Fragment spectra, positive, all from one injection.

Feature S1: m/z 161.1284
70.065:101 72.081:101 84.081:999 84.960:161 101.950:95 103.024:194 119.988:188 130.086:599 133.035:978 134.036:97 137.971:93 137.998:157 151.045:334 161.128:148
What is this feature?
The ion is C7H17N2O2+. Retention 16 s.

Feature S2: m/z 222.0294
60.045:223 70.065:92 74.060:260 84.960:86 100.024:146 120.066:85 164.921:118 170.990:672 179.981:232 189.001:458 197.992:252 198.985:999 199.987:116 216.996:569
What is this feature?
Tentative composition C5H14KNO4P+. This spectrum alone may not be enough to confirm it. Some main peaks are unassigned, so the spectrum may be mixed. Retention 18 s.

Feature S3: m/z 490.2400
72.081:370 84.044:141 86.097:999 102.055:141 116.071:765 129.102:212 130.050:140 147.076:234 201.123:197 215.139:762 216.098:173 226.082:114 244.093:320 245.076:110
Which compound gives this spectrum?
Small ions: 147.076 C5H11N2O3+, 130.050 C5H8NO3+, 116.071 C5H10NO2+, 102.055 C4H8NO2+, 86.097 C5H12N+, 84.044 C4H6NO+, 72.081 C4H10N+. Ranked ion formulas (unconfirmed): C21H36N3O10+ (score 0.13, explains 100%). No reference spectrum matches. Retention 28 s.

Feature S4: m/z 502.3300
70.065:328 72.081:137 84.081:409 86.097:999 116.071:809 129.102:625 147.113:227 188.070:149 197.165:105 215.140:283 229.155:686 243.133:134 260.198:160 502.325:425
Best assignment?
Small ions: 147.113 C6H15N2O2+, 116.071 C5H10NO2+, 86.097 C5H12N+, 84.081 C5H10N+, 72.081 C4H10N+, 70.065 C4H8N+. Formula: undetermined. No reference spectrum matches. Retention 54 s.

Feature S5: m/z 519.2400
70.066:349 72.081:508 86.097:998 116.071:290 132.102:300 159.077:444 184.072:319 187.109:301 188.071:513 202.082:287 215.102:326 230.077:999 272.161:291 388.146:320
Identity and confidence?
Small ions: 132.102 C6H14NO2+, 116.071 C5H10NO2+, 86.097 C5H12N+, 72.081 C4H10N+, 70.066 C4H8N+. Formula: undetermined. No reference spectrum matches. Retention 54 s.

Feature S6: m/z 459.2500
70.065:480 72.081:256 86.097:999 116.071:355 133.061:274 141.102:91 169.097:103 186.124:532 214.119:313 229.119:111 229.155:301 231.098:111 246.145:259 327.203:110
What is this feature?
Small ions: 116.071 C5H10NO2+, 86.097 C5H12N+, 72.081 C4H10N+, 70.065 C4H8N+. Formula: undetermined. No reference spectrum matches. Retention 65 s.

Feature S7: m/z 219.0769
70.065:21 72.081:23 87.044:43[C4H7O2+ (loss of C7H4N2O)] 120.045:151[C7H6NO+ (loss of C4H5NO2)] 132.044:41[C8H6NO+ (loss of C3H5NO2)] 146.060:999[C9H8NO+ (loss of C2H3NO2)] 147.064:40 172.943:80 174.055:699[C10H8NO2+ (loss of CH3NO)] 175.059:41 190.953:79
What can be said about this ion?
Likely formula C11H10N2O3 ([M+H]+, ion C11H11N2O3+). (p = 0.72). Retention 86 s.

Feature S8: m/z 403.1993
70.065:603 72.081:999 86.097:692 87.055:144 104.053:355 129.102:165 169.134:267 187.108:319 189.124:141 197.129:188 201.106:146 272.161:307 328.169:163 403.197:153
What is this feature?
Losses from the precursor: C2H5NO2 to 328.169. Small ions: 87.055 C3H7N2O+, 86.097 C5H12N+, 72.081 C4H10N+, 70.065 C4H8N+. Formula: undetermined. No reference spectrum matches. Retention 87 s.

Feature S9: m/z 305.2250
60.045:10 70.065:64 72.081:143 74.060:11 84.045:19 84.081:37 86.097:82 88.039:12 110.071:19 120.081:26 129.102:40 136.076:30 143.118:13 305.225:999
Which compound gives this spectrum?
Ranked ion formulas (unconfirmed): C15H33N2O2S+ (score 0.72, explains 89%). If right, neutral C15H32N2O2S, [M+H]+. If C15H33N2O2S+: assigned ions: 143.118 C7H15N2O+, 136.076 C8H10NO+, 129.102 C6H13N2O+, 120.081 C8H10N+, 88.039 C3H6NO2+, 86.097 C5H12N+, 84.081 C5H10N+, 84.045 C4H6NO+, 74.060 C3H8NO+, 72.081 C4H10N+, 70.065 C4H8N+, 60.045 C2H6NO+. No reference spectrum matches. Retention 88 s.

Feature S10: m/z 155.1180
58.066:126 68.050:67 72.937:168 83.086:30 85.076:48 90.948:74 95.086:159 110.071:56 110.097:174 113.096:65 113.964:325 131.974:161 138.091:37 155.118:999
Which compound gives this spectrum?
Likely formula C8H14N2O ([M+H]+, ion C8H15N2O+). Retention 90 s.

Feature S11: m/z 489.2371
70.065:269[C4H8N+] 72.081:117[C4H10N+] 84.045:70[C4H6NO+] 86.097:999[C5H12N+] 102.055:51[C4H8NO2+] 130.050:60[C5H8NO3+] 147.077:99[C5H11N2O3+] 201.123:138[C9H17N2O3+] 213.124:98[C10H17N2O3+] 215.139:164[C10H19N2O3+] 229.119:70[C10H17N2O4+] 243.134:168[C11H19N2O4+] 247.111:104 247.130:78[C10H19N2O5+]
Annotation?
Tentative composition C21H37N4O7S+. (p = 0.59). Retention 104 s.

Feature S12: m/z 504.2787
70.065:390[C4H8N+] 72.081:120[C4H10N+] 74.060:193[C3H8NO+] 84.081:166[C5H10N+] 86.097:999[C5H12N+] 102.055:169[C4H8NO2+] 120.066:357[C4H10NO3+] 129.102:704[C6H13N2O+] 136.076:93[C8H10NO+] 217.119:195[C9H17N2O4+] 308.157:99[C10H22N5O6+ (loss of C15H16)] 361.221:91 407.228:92[C20H31N4O5+ (loss of C5H7NO)] 504.279:446[precursor]
Annotation?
Likely formula C25H37N5O6 ([M+H]+, ion C25H38N5O6+). A better scan would help confirm this. (p = 0.70). Retention 110 s.

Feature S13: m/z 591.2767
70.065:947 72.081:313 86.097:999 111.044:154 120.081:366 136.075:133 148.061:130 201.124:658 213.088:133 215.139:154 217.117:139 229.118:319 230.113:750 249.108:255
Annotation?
Small ions: 120.081 C8H10N+, 86.097 C5H12N+, 72.081 C4H10N+, 70.065 C4H8N+. Formula: undetermined. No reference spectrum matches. Retention 112 s.

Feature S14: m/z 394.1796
70.065:817[C4H8N+] 86.097:584[C5H12N+] 104.053:273[C4H10NS+] 120.081:999[C8H10N+] 121.084:119 129.102:115[C6H13N2O+] 141.102:94[C7H13N2O+] 143.118:233[C7H15N2O+] 166.086:257[C9H12NO2+] 201.123:750[C9H17N2O3+ (loss of C10H11NOS)] 217.097:98[C12H13N2O2+ (loss of C7H15NO2S)] 223.108:112[C11H15N2O3+ (loss of C8H13NOS)] 247.111:133 263.139:438[C14H19N2O3+ (loss of C5H9NOS)]
Which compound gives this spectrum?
Likely formula C19H27N3O4S ([M+H]+, ion C19H28N3O4S+). (p = 0.77). Retention 127 s.
Chance of each structure for C19H27N3O4S [M+H]+: Met-Pro-Phe, CSCCC(N)C(=O)N1CCCC1C(=O)NC(Cc1ccccc1)C(=O)O, p=47%; Met-Phe-Pro, CSCCC(N)C(=O)NC(Cc1ccccc1)C(=O)N1CCCC1C(=O)O, p=4%; not listed, p=49%

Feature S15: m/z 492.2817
70.065:534[C4H8N+] 72.081:235[C4H10N+] 86.097:877[C5H12N+] 116.071:92[C5H10NO2+] 120.081:932[C8H10N+] 141.102:127[C7H13N2O+] 155.118:187[C8H15N2O+] 183.113:167[C9H15N2O2+] 200.139:999[C9H18N3O2+] 201.123:142[C9H17N2O3+] 228.134:320[C10H18N3O3+] 263.139:210[C14H19N2O3+] 265.155:338[C14H21N2O3+] 375.203:99[C19H27N4O4+ (loss of C5H11NO2)]
Which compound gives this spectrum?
Likely formula C24H37N5O6 ([M+H]+, ion C24H38N5O6+). Likely class: Polypeptides. (p = 0.86). Retention 135 s.
Chance of each structure for C24H37N5O6 [M+H]+: CCC(C)C(NC(=O)C(N)CC(N)=O)C(=O)NC(Cc1ccccc1)C(=O)NC(C(=O)O)C(C)C (in silico), p=12%; CCC(C)C(N)C(=O)NC(CC(N)=O)C(=O)NC(Cc1ccccc1)C(=O)NC(C(=O)O)C(C)C (in silico), p=5%; not listed, p=83%

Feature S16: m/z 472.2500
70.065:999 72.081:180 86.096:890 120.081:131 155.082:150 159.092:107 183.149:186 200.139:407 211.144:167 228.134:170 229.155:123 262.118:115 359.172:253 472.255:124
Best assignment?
Small ions: 159.092 C10H11N2+, 120.081 C8H10N+, 86.096 C5H12N+, 72.081 C4H10N+, 70.065 C4H8N+. Formula: undetermined. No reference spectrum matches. Retention 135 s.

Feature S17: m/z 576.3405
70.065:999[C4H8N+] 72.081:304[C4H10N+] 86.097:539[C5H12N+] 87.044:127[C4H7O2+] 89.060:264 103.039:172[C4H7O3+] 120.081:272[C8H10N+] 133.086:126 157.097:107[C7H13N2O2+] 173.129:121[C8H17N2O2+] 185.092:146[C8H13N2O3+] 197.129:100[C10H17N2O2+] 263.139:203[C14H19N2O3+] 316.187:371[C14H26N3O5+]
Which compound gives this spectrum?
Tentative composition C29H46N5O7+. (p = 0.58). Retention 143 s.

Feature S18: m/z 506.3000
70.065:170[C4H8N+] 86.097:999[C5H12N+] 120.081:347[C8H10N+] 155.118:73[C8H15N2O+] 159.092:274[C10H11N2+] 166.086:66[C9H12NO2+] 183.113:88[C9H15N2O2+] 200.139:460[C9H18N3O2+] 201.123:85[C9H17N2O3+] 228.134:201[C10H18N3O3+] 229.119:63[C10H17N2O4+] 229.155:84[C11H21N2O3+] 279.170:150[C15H23N2O3+] 341.218:79[C16H29N4O4+ (loss of C9H11NO2)]
What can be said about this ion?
Likely formula C25H39N5O6 ([M+H]+, ion C25H40N5O6+). Likely class: Polypeptides. (p = 0.90). Retention 146 s.

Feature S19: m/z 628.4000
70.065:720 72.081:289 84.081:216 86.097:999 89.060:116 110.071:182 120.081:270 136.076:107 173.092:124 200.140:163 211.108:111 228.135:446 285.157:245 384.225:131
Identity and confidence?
Small ions: 120.081 C8H10N+, 89.060 C4H9O2+, 86.097 C5H12N+, 84.081 C5H10N+, 72.081 C4H10N+, 70.065 C4H8N+. Formula: undetermined. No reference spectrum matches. Retention 152 s.

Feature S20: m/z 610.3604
70.065:353[C4H8N+] 72.081:156[C4H10N+] 84.045:47[C4H6NO+] 84.081:76[C5H10N+] 86.097:999[C5H12N+] 89.060:87 110.071:70[C5H8N3+] 120.081:736[C8H10N+] 129.102:71[C6H13N2O+] 133.086:58 233.165:656[C14H21N2O+] 237.124:135[C12H17N2O3+] 261.160:635[C15H21N2O2+] 326.712:50
Identity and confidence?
Likely formula C33H44N4O6 ([M+NH4]+, ion C33H48N5O6+). This ion alone may not settle the call. (p = 0.72). Retention 162 s.

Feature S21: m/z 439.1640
59.050:59[C3H7O+] 169.053:122[C8H10ClN2+] 180.081:105[C13H10N+] 190.065:46[C14H8N+] 192.081:141[C14H10N+] 206.084:60 207.092:999[C14H11N2+] 208.095:61 235.098:187[C14H11N4+] 258.103:56 339.161:137 360.128:56 375.138:151 403.143:86[C22H20ClN6+ (loss of 2 H2O)]
What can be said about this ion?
Likely formula C22H23ClN6O2 ([M+H]+, ion C22H24ClN6O2+). Likely class: Azoles. (p = 0.99). Retention 173 s.
Chance of each structure for C22H23ClN6O2 [M+H]+: CCCC(O)c1nc(Cl)c(CO)n1Cc1ccc(-c2ccccc2-c2nn[nH]n2)cc1, p=16%; CC(O)CCc1nc(Cl)c(CO)n1Cc1ccc(-c2ccccc2-c2nn[nH]n2)cc1, p=14%; not listed, p=70%

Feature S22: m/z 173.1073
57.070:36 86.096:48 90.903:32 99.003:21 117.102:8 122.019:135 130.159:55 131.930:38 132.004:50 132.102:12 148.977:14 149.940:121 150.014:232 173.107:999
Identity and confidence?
Small ions: 57.070 C4H9+. Formula: undetermined. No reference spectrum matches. Retention 179 s.

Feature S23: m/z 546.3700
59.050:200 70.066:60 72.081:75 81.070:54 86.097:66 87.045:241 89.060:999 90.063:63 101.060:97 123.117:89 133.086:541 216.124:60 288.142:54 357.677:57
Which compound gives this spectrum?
Small ions: 123.117 C9H15+, 89.060 C4H9O2+, 87.045 C4H7O2+, 86.097 C5H12N+, 81.070 C6H9+, 72.081 C4H10N+, 70.066 C4H8N+, 59.050 C3H7O+. Formula: undetermined. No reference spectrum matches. Retention 179 s.

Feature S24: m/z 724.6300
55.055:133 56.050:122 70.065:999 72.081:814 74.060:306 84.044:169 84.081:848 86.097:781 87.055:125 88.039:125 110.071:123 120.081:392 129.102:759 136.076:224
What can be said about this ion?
Small ions: 136.076 C8H10NO+, 120.081 C8H10N+, 88.039 C3H6NO2+, 87.055 C3H7N2O+, 86.097 C5H12N+, 84.081 C5H10N+, 84.044 C4H6NO+, 74.060 C3H8NO+, 72.081 C4H10N+, 70.065 C4H8N+, 56.050 C3H6N+, 55.055 C4H7+. Formula: undetermined. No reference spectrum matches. Retention 187 s.

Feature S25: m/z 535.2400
69.034:999[C4H5O+] 87.044:139[C4H7O2+] 90.992:50 126.056:55 133.086:94[C6H13O3+ (piece *C(C)OC(=O)CC(C)O)] 150.021:51 155.070:241[C8H11O3+] 458.442:71
Annotation?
Likely CC(O)CC(=O)OC(C)CC(=O)OC(C)CC(=O)OC(C)CC(=O)OC(C)CC(=O)OC(C)CC(=O)O (C24H38O13, [M+H]+). (p = 0.73). Retention 197 s.
Chance of each structure for C24H38O13 [M+H]+: CC(O)CC(=O)OC(C)CC(=O)OC(C)CC(=O)OC(C)CC(=O)OC(C)CC(=O)OC(C)CC(=O)O, p=73%; not listed, p=27%

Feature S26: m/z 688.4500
59.050:850[C3H7O+] 75.988:27 83.892:23 103.075:170[C5H11O2+] 117.054:34 117.091:45[C6H13O2+] 131.070:999[C6H11O3+] 156.117:29 189.112:40 357.366:35
What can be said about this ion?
Likely formula C32H62O14 ([M+NH4]+, ion C32H66NO14+). Likely class: Carboxylic acids and derivatives. (p = 0.88). Retention 227 s.

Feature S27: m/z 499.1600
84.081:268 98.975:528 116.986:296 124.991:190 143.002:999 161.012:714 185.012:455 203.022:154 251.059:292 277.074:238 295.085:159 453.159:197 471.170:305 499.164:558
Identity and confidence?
Small ions: 84.081 C5H10N+. Formula: undetermined. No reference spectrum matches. Retention 231 s.

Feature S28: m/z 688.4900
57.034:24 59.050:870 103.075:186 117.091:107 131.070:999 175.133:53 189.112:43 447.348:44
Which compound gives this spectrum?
Ranked ion formulas (unconfirmed): C37H71NO8P+ (score 0.72, explains 97%). If right, neutral C37H70NO8P, [M+H]+. If C37H71NO8P+: main product ions: 447.348 C28H47O4+, 189.112 C9H17O4+, 175.133 C9H19O3+, 131.070 C6H11O3+, 117.091 C6H13O2+, 103.075 C5H11O2+, 59.050 C3H7O+. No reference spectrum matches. Retention 234 s.

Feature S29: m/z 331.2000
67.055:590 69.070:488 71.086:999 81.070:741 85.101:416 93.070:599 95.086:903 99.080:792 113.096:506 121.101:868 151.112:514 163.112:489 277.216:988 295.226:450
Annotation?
Small ions: 151.112 C10H15O+, 121.101 C9H13+, 95.086 C7H11+, 93.070 C7H9+, 85.101 C6H13+, 81.070 C6H9+, 71.086 C5H11+, 69.070 C5H9+, 67.055 C5H7+. Formula: undetermined. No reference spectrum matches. Retention 245 s.

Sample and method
Source given for the study: environmental samples
Acquired on: Q Exactive
Preparation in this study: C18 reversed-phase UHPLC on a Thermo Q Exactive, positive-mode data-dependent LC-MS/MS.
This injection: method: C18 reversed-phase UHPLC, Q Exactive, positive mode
Data set: EMP 500 Metabolomics
